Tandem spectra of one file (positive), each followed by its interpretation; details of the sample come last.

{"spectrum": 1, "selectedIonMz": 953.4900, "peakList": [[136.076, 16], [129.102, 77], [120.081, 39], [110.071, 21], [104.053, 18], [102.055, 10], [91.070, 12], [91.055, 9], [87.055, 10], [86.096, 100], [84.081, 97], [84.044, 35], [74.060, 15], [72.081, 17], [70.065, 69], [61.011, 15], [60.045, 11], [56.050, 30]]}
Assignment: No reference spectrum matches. Formula: undetermined. Small ions: 136.076 C8H10NO+, 129.102 C6H13N2O+, 120.081 C8H10N+, 110.071 C5H8N3+, 102.055 C4H8NO2+, 91.055 C7H7+, 87.055 C3H7N2O+, 86.096 C5H12N+, 84.081 C5H10N+, 84.044 C4H6NO+, 74.060 C3H8NO+, 72.081 C4H10N+, 70.065 C4H8N+, 60.045 C2H6NO+, 56.050 C3H6N+. Commonly read as 136.076 (tyrosine immonium), 120.081 (phenylalanine immonium), 110.071 (histidine immonium), though other structures fit. It comes off at 5.8 min.

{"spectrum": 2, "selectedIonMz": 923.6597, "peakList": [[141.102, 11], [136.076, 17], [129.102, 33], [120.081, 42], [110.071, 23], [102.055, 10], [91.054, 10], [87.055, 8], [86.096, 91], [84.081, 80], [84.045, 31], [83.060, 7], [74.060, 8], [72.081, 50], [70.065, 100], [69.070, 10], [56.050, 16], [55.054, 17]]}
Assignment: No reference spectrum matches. Formula: undetermined. Small ions: 141.102 C7H13N2O+, 136.076 C8H10NO+, 129.102 C6H13N2O+, 120.081 C8H10N+, 110.071 C5H8N3+, 102.055 C4H8NO2+, 91.054 C7H7+, 87.055 C3H7N2O+, 86.096 C5H12N+, 84.081 C5H10N+, 84.045 C4H6NO+, 83.060 C4H7N2+, 74.060 C3H8NO+, 72.081 C4H10N+, 70.065 C4H8N+, 69.070 C5H9+, 56.050 C3H6N+, 55.054 C4H7+. Commonly read as 136.076 (tyrosine immonium), 120.081 (phenylalanine immonium), 110.071 (histidine immonium), though other structures fit. It comes off at 4.9 min.

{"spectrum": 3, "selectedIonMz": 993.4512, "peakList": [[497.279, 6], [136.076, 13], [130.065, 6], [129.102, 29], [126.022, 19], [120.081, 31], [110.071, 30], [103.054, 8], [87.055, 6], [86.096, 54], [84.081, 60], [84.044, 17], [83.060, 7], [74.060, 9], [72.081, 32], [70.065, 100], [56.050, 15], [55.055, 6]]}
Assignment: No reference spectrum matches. Formula: undetermined. Small ions: 136.076 C8H10NO+, 130.065 C9H8N+, 129.102 C6H13N2O+, 120.081 C8H10N+, 110.071 C5H8N3+, 103.054 C8H7+, 87.055 C3H7N2O+, 86.096 C5H12N+, 84.081 C5H10N+, 84.044 C4H6NO+, 83.060 C4H7N2+, 74.060 C3H8NO+, 72.081 C4H10N+, 70.065 C4H8N+, 56.050 C3H6N+, 55.055 C4H7+. Commonly read as 120.081 (phenylalanine immonium), 110.071 (histidine immonium), 86.096 (leucine or isoleucine immonium), though other structures fit. It comes off at 5.3 min.

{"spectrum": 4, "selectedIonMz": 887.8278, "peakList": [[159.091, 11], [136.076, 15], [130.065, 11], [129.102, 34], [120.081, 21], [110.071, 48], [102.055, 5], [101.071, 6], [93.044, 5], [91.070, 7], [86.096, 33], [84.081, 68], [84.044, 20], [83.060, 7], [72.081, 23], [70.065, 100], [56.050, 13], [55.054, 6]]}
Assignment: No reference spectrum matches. Formula: undetermined. Small ions: 159.091 C10H11N2+, 136.076 C8H10NO+, 130.065 C9H8N+, 129.102 C6H13N2O+, 120.081 C8H10N+, 110.071 C5H8N3+, 101.071 C4H9N2O+, 86.096 C5H12N+, 84.081 C5H10N+, 84.044 C4H6NO+, 83.060 C4H7N2+, 72.081 C4H10N+, 70.065 C4H8N+, 56.050 C3H6N+, 55.054 C4H7+. Commonly read as 120.081 (phenylalanine immonium), 110.071 (histidine immonium), 86.096 (leucine or isoleucine immonium), though other structures fit. It comes off at 4.9 min.

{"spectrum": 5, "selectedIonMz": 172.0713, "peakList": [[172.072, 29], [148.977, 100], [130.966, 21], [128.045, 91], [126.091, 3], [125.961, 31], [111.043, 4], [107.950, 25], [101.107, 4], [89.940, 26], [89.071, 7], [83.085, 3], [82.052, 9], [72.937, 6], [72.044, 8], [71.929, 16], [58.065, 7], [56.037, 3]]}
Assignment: The ion is C6H10N3O3+. Some main peaks are unassigned, so the spectrum may be mixed. It comes off at 1.7 min.

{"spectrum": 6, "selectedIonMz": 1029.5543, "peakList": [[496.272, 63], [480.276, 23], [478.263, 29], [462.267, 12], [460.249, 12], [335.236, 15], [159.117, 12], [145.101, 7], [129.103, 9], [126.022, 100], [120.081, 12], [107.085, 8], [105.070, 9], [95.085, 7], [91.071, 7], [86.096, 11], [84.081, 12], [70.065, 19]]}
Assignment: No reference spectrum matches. Formula: undetermined. Small ions: 159.117 C12H15+, 145.101 C11H13+, 129.103 C6H13N2O+, 120.081 C8H10N+, 107.085 C8H11+, 105.070 C8H9+, 95.085 C7H11+, 86.096 C5H12N+, 84.081 C5H10N+, 70.065 C4H8N+. Commonly read as 70.065 (proline immonium), though other structures fit. It comes off at 5.3 min.

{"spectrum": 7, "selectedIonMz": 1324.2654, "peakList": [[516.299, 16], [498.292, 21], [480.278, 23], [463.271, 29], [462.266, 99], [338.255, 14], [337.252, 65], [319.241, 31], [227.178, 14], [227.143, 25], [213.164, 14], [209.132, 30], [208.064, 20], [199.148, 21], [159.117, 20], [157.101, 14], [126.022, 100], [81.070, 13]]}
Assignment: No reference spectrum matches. Formula: undetermined. Small ions: 159.117 C12H15+, 157.101 C12H13+, 81.070 C6H9+. It comes off at 5.7 min.

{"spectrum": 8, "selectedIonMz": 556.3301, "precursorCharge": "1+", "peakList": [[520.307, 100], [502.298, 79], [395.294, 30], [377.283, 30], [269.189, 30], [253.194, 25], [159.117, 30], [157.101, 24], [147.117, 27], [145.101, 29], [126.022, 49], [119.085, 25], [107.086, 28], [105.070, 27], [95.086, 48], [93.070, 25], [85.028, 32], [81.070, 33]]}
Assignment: C29H50NO7S+; most likely C29H49NO7S as [M+H]+. No structure assigned. Estimated probability 0.82. It comes off at 5.9 min.
Peak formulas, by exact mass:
- 81.070 = C6H9+
- 85.028 = C4H5O2+
- 93.070 = C7H9+
- 95.086 = C7H11+
- 105.070 = C8H9+
- 107.086 = C8H11+
- 119.085 = C9H11+
- 126.022 = C2H8NO3S+
- 145.101 = C11H13+
- 147.117 = C11H15+
- 157.101 = C12H13+
- 159.117 = C12H15+
- 253.194 = C19H25+
- 269.189 = C19H25O+
- 377.283 = C27H37O+
- 395.294 = C27H39O2+
- 502.298 = C29H44NO4S+ loss of 3 H2O

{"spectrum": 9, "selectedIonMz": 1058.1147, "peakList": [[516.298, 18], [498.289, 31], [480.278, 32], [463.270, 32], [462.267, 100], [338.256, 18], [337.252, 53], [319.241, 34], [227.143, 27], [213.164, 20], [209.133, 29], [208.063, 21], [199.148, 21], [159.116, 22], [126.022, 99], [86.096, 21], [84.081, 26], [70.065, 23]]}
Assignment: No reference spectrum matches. Formula: undetermined. Small ions: 159.116 C12H15+, 86.096 C5H12N+, 84.081 C5H10N+, 70.065 C4H8N+. Commonly read as 86.096 (leucine or isoleucine immonium), 84.081 (lysine or pipecolate immonium), 70.065 (proline immonium), though other structures fit. It comes off at 5.7 min.

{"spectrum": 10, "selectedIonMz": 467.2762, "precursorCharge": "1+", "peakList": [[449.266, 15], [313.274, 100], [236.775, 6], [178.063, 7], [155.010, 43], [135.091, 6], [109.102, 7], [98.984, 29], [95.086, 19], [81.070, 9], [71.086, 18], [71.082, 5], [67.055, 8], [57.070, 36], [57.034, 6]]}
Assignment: Best ion formula, uncertain: C22H44O8P+. Estimated probability 0.68. It comes off at 7.5 min.
Peak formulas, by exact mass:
- 57.034 = C3H5O+
- 57.070 = C4H9+
- 67.055 = C5H7+
- 71.086 = C5H11+
- 81.070 = C6H9+
- 95.086 = C7H11+
- 98.984 = H4O4P+
- 109.102 = C8H13+
- 155.010 = C3H8O5P+
- 313.274 = C19H37O3+
- 449.266 = C22H42O7P+ loss of H2O

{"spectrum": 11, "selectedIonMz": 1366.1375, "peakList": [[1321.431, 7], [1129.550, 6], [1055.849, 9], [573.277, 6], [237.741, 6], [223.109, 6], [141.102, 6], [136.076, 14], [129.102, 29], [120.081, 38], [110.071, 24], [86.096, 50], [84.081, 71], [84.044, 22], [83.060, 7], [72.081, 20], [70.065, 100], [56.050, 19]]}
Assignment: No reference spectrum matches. Formula: undetermined. Small ions: 141.102 C7H13N2O+, 136.076 C8H10NO+, 129.102 C6H13N2O+, 120.081 C8H10N+, 110.071 C5H8N3+, 86.096 C5H12N+, 84.081 C5H10N+, 84.044 C4H6NO+, 83.060 C4H7N2+, 72.081 C4H10N+, 70.065 C4H8N+, 56.050 C3H6N+. Commonly read as 120.081 (phenylalanine immonium), 110.071 (histidine immonium), 86.096 (leucine or isoleucine immonium), though other structures fit. It comes off at 5.0 min.

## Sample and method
Species: Mus musculus
Instrument: Q Exactive
Sample: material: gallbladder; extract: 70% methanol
Title: BAAT knockout mouse metabolome
Tags: Mouse, bile acid, BAAT
